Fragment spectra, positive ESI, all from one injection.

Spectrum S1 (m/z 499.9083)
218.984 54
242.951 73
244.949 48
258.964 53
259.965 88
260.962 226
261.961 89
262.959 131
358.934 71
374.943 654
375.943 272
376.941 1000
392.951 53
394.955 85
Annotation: Reads as inorganic or metal-containing ion. Elutes at 84 s.

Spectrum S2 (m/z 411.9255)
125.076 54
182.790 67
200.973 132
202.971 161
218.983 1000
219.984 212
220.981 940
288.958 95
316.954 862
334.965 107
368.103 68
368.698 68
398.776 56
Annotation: Reads as inorganic or metal-containing ion. Elutes at 85 s.

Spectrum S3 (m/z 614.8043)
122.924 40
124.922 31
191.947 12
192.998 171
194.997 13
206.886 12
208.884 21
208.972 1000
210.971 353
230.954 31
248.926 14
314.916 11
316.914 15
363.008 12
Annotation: Reads as inorganic or metal-containing ion. Elutes at 99 s.

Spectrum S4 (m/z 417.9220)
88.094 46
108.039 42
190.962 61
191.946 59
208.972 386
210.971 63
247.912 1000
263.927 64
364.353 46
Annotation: Reads as inorganic or metal-containing ion. Elutes at 101 s.

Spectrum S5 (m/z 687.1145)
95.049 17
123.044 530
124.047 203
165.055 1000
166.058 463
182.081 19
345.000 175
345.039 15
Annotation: By mass alone: 123.044 C7H7O2+. Formula candidates: C32H29Cl2N2O11+ (score 0.11, explains 100%). Elutes at 102 s.

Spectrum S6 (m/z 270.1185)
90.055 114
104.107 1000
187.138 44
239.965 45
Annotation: Ion formula probably C9H20NO8+. Another ion of the same compound would help confirm this. Elutes at 104 s.
Peak assignments: 104.107 C5H14NO+; 90.055 C3H8NO2+

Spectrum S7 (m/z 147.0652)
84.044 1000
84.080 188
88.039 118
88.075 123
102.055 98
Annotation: By mass alone: 102.055 C4H8NO2+, 88.039 C3H6NO2+, 84.080 C5H10N+, 84.044 C4H6NO+. Elutes at 109 s.

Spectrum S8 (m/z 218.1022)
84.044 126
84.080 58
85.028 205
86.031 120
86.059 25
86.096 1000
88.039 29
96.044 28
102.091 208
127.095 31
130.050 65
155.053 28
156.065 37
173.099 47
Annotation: Ion formula probably C9H16NO5+. Elutes at 110 s.
Peak assignments: 130.050 C5H8NO3+ loss of C4H8O2; 102.091 C5H12NO+; 86.096 C5H12N+; 85.028 C4H5O2+; 84.080 C5H10N+; 84.044 C4H6NO+

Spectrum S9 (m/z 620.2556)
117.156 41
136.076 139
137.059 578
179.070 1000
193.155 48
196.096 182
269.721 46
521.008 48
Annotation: Formula candidates: C27H42NO15+ (score 0.85, explains 75%). If right, neutral C27H38O15, [M+NH4]+. If C27H42NO15+: main product ions: 196.096 C10H14NO3+, 179.070 C10H11O3+, 137.059 C8H9O2+. Elutes at 114 s.

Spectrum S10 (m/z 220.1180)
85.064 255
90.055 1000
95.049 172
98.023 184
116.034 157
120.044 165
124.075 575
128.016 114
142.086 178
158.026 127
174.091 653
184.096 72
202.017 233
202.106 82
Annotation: Likely pantothenic acid, CC(C)(CO)C(O)C(=O)NCCC(=O)O or a close isomer (C9H17NO5, [M+H]+). Elutes at 114 s.
Candidates for C9H17NO5 [M+H]+, with the chance of each: pantothenic acid, CC(C)(CO)C(O)C(=O)NCCC(=O)O 44%; 3-[(3,5-dihydroxy-3-methylpentanoyl)amino]propanoic acid, CC(O)(CCO)CC(=O)NCCC(=O)O 6%; 3-[(2,4-dihydroxy-4-methylpentanoyl)amino]propanoic acid, CC(C)(O)CC(O)C(=O)NCCC(=O)O 6%; something else 44%
Peak assignments: 202.106 C9H16NO4+ loss of H2O; 184.096 C9H14NO3+ loss of 2 H2O; 142.086 C7H12NO2+ loss of C2H6O3; 124.075 C7H10NO+ loss of C2H8O4; 120.044 C7H6NO+; 116.034 C4H6NO3+; 98.023 C4H4NO2+; 95.049 C6H7O+; 90.055 C3H8NO2+; 85.064 C5H9O+

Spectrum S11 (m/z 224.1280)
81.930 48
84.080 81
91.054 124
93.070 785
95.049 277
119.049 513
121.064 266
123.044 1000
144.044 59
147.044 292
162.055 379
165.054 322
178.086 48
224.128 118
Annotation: Tentatively tyrosine betaine, C[N+](C)(C)C(Cc1ccc(O)cc1)C(=O)O (C12H18NO3, [M]+). Elutes at 161 s.
Candidates for C12H18NO3 [M]+, with the chance of each: tyrosine betaine, C[N+](C)(C)C(Cc1ccc(O)cc1)C(=O)O 68%; something else 32%
Peak assignments: 224.128 C12H18NO3+ precursor; 178.086 C10H12NO2+ loss of C2H6O; 165.054 C9H9O3+ loss of C3H9N; 162.055 C9H8NO2+ loss of C3H10O; 147.044 C9H7O2+ loss of C3H11NO; 144.044 C9H6NO+ loss of C3H12O2; 123.044 C7H7O2+; 121.064 C8H9O+; 119.049 C8H7O+; 95.049 C6H7O+; 93.070 C7H9+; 91.054 C7H7+; 84.080 C5H10N+

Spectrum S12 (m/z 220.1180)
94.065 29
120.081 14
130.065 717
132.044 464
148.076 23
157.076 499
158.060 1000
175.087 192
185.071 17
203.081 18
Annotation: The ion is C9H18NO5+. This scan alone may not settle the call. Much of the strong signal is not assigned to this ion. Elutes at 169 s.

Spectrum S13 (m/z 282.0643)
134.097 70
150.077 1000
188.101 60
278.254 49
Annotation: The ion is C9H16NO7S+. Another ion of the same compound would help confirm this. Elutes at 179 s.

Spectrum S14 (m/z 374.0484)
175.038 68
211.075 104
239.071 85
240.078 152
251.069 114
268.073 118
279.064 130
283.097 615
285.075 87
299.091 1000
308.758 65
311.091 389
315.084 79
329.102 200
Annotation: The ion is C12H17KNO10+. Another ion of the same compound would help confirm this. Much of the strong signal is not assigned to this ion. Elutes at 197 s.

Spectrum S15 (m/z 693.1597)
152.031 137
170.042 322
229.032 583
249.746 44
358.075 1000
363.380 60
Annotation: Likely formula C12H17NO10 ([2M+Na]+, ion C24H34N2NaO20+). Likely class: Carboxylic acids and derivatives. Another ion of the same compound would help confirm this. Elutes at 200 s.
Peak assignments: 229.032 C7H10NaO7+; 170.042 C5H9NNaO4+; 152.031 C5H7NNaO3+

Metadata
Organism: Sorghum bicolor
Acquired on: Orbitrap Fusion
Preparation in this study: Roots ground under dry ice, methanol-chloroform-water extraction, polar phase concentrated 5x; Acquity HSS T3 UPLC, water/acetonitrile with formic acid, Orbitrap Fusion, positive ESI, data-dependent HCD MS2.
Material: root
Strain: accession PI56
Method: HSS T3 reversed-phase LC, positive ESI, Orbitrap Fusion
Title: Sorghum Root Metabolomics
Keywords: Sorghum, root, plant
Accession: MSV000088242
